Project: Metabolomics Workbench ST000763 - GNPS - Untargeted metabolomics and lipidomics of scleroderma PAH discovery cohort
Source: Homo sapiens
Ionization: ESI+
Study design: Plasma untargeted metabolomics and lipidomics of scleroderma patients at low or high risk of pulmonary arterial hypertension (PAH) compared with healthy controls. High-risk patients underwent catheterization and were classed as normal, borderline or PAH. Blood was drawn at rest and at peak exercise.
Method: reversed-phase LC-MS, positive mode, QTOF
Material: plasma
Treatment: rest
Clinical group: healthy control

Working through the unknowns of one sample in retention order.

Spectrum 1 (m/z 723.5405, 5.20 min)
mz 723.5414 intens 100.0 C39H77N2NaO6P+ precursor,
mz 664.4688 intens 32.0 C36H68NNaO6P+,
mz 540.4762 intens 20.9,
mz 500.4840 intens 0.6,
mz 146.9817 intens 0.6,
mz 518.4937 intens 0.5
Result: A weak lead: SM 34:2;O2, C39H77N2O6P, [M+Na]+.

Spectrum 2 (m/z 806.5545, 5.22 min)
mz 806.5544 intens 100.0 C42H81NO11P+ precursor,
mz 724.5443 intens 12.5,
mz 184.0743 intens 10.7 C5H15NO4P+,
mz 748.5515 intens 6.6 C40H79NO9P+,
mz 621.4322 intens 4.5,
mz 650.4421 intens 4.0 C33H65NO9P+,
mz 537.3440 intens 3.5,
mz 661.4733 intens 3.5,
mz 665.4750 intens 3.1 C35H70O9P+,
mz 550.3471 intens 2.3,
mz 649.4337 intens 1.5,
mz 723.5466 intens 1.5,
mz 222.0875 intens 1.3,
mz 541.4741 intens 1.2 C33H66O3P+,
mz 341.1237 intens 1.2 C16H21O8+,
mz 606.4135 intens 1.0 C31H61NO8P+,
mz 354.1283 intens 1.0,
mz 639.3232 intens 0.9,
mz 760.5481 intens 0.8 C41H79NO9P+,
mz 540.4731 intens 0.7,
mz 803.9775 intens 0.7,
mz 666.4479 intens 0.7,
mz 723.5692 intens 0.6,
mz 564.3743 intens 0.6,
mz 569.3508 intens 0.5,
mz 478.3262 intens 0.5,
mz 477.3304 intens 0.5
Result: Ion formula probably C42H81NO11P+.

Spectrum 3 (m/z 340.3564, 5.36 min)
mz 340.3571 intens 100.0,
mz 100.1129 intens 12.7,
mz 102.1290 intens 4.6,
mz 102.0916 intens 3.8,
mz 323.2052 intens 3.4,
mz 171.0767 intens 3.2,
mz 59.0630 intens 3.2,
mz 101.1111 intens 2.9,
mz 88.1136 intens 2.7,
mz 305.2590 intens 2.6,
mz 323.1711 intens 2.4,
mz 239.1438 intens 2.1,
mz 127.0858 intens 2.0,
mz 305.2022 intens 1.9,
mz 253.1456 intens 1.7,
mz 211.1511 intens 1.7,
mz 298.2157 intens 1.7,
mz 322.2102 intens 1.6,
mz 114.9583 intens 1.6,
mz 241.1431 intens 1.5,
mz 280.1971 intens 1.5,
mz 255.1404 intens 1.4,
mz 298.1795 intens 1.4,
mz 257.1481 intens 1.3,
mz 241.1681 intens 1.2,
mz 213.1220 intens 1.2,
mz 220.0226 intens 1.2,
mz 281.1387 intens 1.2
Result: Ion formula probably C22H46NO+. A better scan would help confirm this.

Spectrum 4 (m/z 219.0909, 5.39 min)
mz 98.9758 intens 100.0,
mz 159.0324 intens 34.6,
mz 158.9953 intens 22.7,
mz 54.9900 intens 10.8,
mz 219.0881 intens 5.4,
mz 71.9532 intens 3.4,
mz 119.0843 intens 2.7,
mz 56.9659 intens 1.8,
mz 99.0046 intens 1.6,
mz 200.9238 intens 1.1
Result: Likely metal adduct ion.

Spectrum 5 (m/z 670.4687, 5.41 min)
mz 653.4454 intens 100.0 C40H61O7+,
mz 670.4656 intens 46.0 C40H64NO7+ precursor,
mz 119.0850 intens 16.3 C9H11+,
mz 533.3846 intens 13.8 C32H53O6+,
mz 413.3206 intens 8.8,
mz 515.3697 intens 5.5,
mz 519.3692 intens 5.1 C31H51O6+,
mz 533.3521 intens 4.8,
mz 515.3444 intens 2.3,
mz 129.0529 intens 2.1,
mz 385.2849 intens 1.3,
mz 385.3008 intens 1.3,
mz 267.2596 intens 1.1
Result: Ion C40H64NO7+, likely [M+NH4]+ of C40H60O7; structure open.
Chance of each structure for C40H60O7 [M+NH4]+: CCCCCCCCCCCCCCCCCC(=O)OCC(O)C1OC(c2ccc(C)cc2)OC2COC(c3ccc(C)cc3)OC21, p=0.30; CCCCCCCCCCCCCCCCCC(=O)OCC(O)C1OC(c2ccc(C)c(C)c2)OC2COC(c3ccccc3)OC21 (in silico), p=0.03; CCCCCCCCCCCCCCCC(=O)OCC(O)C1OC(c2ccc(CC)cc2)OC2COC(c3ccc(CC)cc3)OC21 (in silico), p=0.03; none of these, p=0.64

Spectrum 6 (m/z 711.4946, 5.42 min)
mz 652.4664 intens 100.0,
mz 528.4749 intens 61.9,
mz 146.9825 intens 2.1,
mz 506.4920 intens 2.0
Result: Ion formula probably C42H67N2O7+. Another ion of the same compound would help confirm this.

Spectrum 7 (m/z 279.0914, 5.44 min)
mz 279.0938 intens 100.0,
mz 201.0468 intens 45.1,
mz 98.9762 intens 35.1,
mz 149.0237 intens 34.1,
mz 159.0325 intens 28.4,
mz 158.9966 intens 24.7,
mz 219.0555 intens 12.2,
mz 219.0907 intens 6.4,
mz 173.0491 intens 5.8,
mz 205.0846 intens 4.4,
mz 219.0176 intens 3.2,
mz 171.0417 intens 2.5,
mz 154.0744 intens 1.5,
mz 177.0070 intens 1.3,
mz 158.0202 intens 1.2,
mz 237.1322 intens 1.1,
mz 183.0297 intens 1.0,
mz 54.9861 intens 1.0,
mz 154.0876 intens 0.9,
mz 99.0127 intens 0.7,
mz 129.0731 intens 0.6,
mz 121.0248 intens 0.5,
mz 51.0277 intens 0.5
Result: Likely metal adduct ion.

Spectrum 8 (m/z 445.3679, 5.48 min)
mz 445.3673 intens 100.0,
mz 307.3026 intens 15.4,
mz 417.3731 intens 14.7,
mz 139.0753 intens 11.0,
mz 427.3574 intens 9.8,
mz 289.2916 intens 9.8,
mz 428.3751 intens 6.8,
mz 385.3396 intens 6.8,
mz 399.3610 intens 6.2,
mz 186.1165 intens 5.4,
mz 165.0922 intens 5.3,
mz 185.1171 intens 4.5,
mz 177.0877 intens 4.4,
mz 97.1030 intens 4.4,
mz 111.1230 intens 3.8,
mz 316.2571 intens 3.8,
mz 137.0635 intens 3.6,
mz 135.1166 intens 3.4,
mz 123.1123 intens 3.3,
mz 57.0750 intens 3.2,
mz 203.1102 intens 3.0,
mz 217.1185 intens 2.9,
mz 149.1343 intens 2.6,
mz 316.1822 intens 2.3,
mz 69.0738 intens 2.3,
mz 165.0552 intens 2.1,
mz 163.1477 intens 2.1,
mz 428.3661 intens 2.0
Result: Ion formula probably C29H49O3+. A better scan would help confirm this.

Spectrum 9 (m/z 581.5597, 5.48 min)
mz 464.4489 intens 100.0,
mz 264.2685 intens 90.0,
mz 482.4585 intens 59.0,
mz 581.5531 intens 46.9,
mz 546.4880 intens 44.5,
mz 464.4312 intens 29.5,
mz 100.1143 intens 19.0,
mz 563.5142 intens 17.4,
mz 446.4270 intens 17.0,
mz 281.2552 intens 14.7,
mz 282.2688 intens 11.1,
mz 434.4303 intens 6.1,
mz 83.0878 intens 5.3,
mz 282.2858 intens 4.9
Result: Formula candidates: C36H73N2O3+ (41% of fragment height).

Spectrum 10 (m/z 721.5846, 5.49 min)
mz 721.5840 intens 100.0 C39H82N2O7P+ precursor,
mz 184.0731 intens 33.5 C5H15NO4P+,
mz 185.0761 intens 1.2,
mz 100.1124 intens 1.1,
mz 124.9998 intens 0.6,
mz 186.0804 intens 0.6,
mz 101.1082 intens 0.6,
mz 703.5582 intens 0.5
Result: Ion C39H82N2O7P+, likely [M+H]+ of C39H81N2O7P; structure open.

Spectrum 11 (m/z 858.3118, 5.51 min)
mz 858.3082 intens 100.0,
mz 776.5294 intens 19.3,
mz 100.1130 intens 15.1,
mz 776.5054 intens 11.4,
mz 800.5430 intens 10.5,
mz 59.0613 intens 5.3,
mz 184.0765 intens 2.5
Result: Low-mass fragments fit 100.1130 C6H14N+, 59.0613 C2H7N2+.

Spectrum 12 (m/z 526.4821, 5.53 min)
mz 526.4836 intens 100.0 C32H64NO4+ precursor,
mz 100.1117 intens 20.9 C6H14N+,
mz 327.1991 intens 5.7,
mz 341.1924 intens 2.7,
mz 85.0285 intens 2.7 C4H5O2+,
mz 467.4108 intens 1.9 C29H55O4+,
mz 341.1724 intens 1.9,
mz 385.2853 intens 1.7,
mz 83.0850 intens 1.6 C6H11+,
mz 509.3717 intens 1.5,
mz 466.2383 intens 1.4,
mz 327.2190 intens 1.3,
mz 88.1160 intens 1.2,
mz 55.0631 intens 0.8,
mz 133.0908 intens 0.8,
mz 55.0547 intens 0.7,
mz 177.1138 intens 0.6,
mz 136.0748 intens 0.5
Result: The ion is C32H64NO4+. A better scan would help confirm this.

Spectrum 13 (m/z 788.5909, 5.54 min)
mz 730.5367 intens 100.0 C40H77NO8P+,
mz 788.5919 intens 20.3 C42H83N3O8P+ precursor,
mz 184.0732 intens 13.5 C5H15NO4P+
Result: Ion formula probably C42H83N3O8P+.
Chance of each structure for C42H82N3O8P [M+H]+: CCCCCCCCCCCCCCCC(=O)OCC(COP(=O)([O-])OCC[N+](C)(C)C)OC(=O)CCCCCCCCCCCCC1(CCCC)N=N1, p=0.14; CCCCCCCCCCCCCCCCCC(=O)OCC(COP(=O)([O-])OCC[N+](C)(C)C)OC(=O)CCCCCCCCCCC1(CCCC)N=N1, p=0.05; CCCCCCCCCCCCCCCCCC(=O)OCC(COP(=O)([O-])OCC[N+](C)(C)C)OC(=O)CCCCC1(CCCCCCCCCC)N=N1, p=0.03; none of these, p=0.78

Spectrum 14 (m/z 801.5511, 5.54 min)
mz 219.1736 intens 100.0,
mz 801.5497 intens 76.5 C48H73N4O6+ precursor,
mz 784.5253 intens 29.3 C48H70N3O6+,
mz 728.4617 intens 5.1 C44H62N3O6+,
mz 203.1424 intens 4.8,
mz 672.4016 intens 1.1,
mz 566.3582 intens 1.0
Result: Tentatively Irganox 3114, CC(C)(C)c1cc(Cn2c(=O)n(Cc3cc(C(C)(C)C)c(O)c(C(C)(C)C)c3)c(=O)n(Cc3cc(C(C)(C)C)c(O)c(C(C)(C)C)c3)c2=O)cc(C(C)(C)C)c1O (C48H69N3O6, [M+NH4]+).
Chance of each structure for C48H69N3O6 [M+NH4]+: Irganox 3114, CC(C)(C)c1cc(Cn2c(=O)n(Cc3cc(C(C)(C)C)c(O)c(C(C)(C)C)c3)c(=O)n(Cc3cc(C(C)(C)C)c(O)c(C(C)(C)C)c3)c2=O)cc(C(C)(C)C)c1O, p=0.66; none of these, p=0.34

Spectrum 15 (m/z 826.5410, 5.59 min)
mz 826.5352 intens 100.0 C46H78NNaO8P+ precursor,
mz 808.5867 intens 12.5,
mz 643.4659 intens 10.4,
mz 767.4648 intens 9.9 C43H69NaO8P+,
mz 184.0727 intens 2.9,
mz 621.4833 intens 1.7,
mz 753.5024 intens 0.9,
mz 146.9814 intens 0.6 C2H5NaO4P+,
mz 643.4281 intens 0.6
Result: Ion formula probably C46H78NNaO8P+. A better scan would help confirm this.

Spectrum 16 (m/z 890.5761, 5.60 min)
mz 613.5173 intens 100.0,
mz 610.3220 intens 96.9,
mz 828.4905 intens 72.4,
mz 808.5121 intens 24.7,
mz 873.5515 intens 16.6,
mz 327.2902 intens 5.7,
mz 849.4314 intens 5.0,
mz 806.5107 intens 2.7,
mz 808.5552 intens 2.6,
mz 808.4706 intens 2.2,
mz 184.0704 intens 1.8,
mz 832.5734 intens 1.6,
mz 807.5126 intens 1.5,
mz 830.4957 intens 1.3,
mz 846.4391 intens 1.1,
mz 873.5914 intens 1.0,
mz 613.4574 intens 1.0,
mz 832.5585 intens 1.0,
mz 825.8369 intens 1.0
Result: The ion is C46H85NO13P+.

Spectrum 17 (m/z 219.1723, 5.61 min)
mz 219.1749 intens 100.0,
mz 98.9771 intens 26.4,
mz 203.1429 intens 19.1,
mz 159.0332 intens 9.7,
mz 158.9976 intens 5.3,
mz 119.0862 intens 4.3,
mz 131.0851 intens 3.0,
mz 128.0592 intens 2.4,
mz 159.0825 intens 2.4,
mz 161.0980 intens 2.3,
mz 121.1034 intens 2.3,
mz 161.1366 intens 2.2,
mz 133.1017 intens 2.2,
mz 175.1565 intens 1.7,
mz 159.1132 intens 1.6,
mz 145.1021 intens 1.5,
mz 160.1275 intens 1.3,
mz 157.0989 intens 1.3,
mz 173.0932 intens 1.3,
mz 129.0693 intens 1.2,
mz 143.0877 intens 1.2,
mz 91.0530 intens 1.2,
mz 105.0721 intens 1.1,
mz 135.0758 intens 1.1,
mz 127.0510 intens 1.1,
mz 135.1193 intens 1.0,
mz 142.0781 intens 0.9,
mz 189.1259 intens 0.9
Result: Low-mass fragments fit 159.1132 C7H15N2O2+, 145.1021 C11H13+, 131.0851 C10H11+.

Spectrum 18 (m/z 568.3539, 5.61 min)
mz 551.3274 intens 100.0 C34H48O4P+,
mz 439.2024 intens 42.4 C26H32O4P+,
mz 495.2663 intens 36.1 C30H40O4P+,
mz 383.1414 intens 15.4 C22H24O4P+,
mz 568.3522 intens 13.0 C34H51NO4P+ precursor,
mz 327.0773 intens 6.0 C18H16O4P+
Result: Ion C34H51NO4P+, likely [M+NH4]+ of C34H47O4P; structure open.
Chance of each structure for C34H47O4P [M+NH4]+: bis(2,4-ditert-butylphenyl) phenyl phosphate, CC(C)(C)c1ccc(OP(=O)(Oc2ccccc2)Oc2ccc(C(C)(C)C)cc2C(C)(C)C)c(C(C)(C)C)c1, p=0.22; CC(C)(C)c1ccc(OP(=O)(Oc2ccc(C(C)(C)C)cc2)Oc2ccc(C(C)(C)C)cc2C(C)(C)C)cc1 (in silico), p=0.12; none of these, p=0.66

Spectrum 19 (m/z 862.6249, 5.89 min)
mz 844.6144 intens 100.0 C46H86NO12+,
mz 520.5074 intens 84.0 C34H66NO2+,
mz 862.6293 intens 66.0 C46H88NO13+ precursor,
mz 804.5505 intens 49.8 C42H78NO13+,
mz 264.2675 intens 29.2,
mz 538.5159 intens 15.3,
mz 408.2182 intens 14.2 C25H30NO4+,
mz 502.4985 intens 13.7 C34H64NO+,
mz 745.4709 intens 10.6,
mz 677.5743 intens 9.8 C42H77O6+,
mz 845.5477 intens 9.6,
mz 262.0518 intens 8.7,
mz 409.2185 intens 8.0 C29H29O2+,
mz 802.5436 intens 7.2,
mz 621.4862 intens 6.6,
mz 679.5093 intens 6.5,
mz 264.0498 intens 5.9 C12H10NO6+,
mz 845.5234 intens 5.8,
mz 628.5199 intens 5.5,
mz 677.5388 intens 5.4,
mz 282.2748 intens 3.7,
mz 818.5025 intens 3.6,
mz 682.5640 intens 3.6,
mz 804.6266 intens 3.6,
mz 782.5740 intens 3.1,
mz 783.0342 intens 2.8,
mz 219.1782 intens 2.8,
mz 802.5056 intens 2.8
Result: A weak lead: Hex2Cer 34:1;O2, C46H87NO13, [M+H]+.
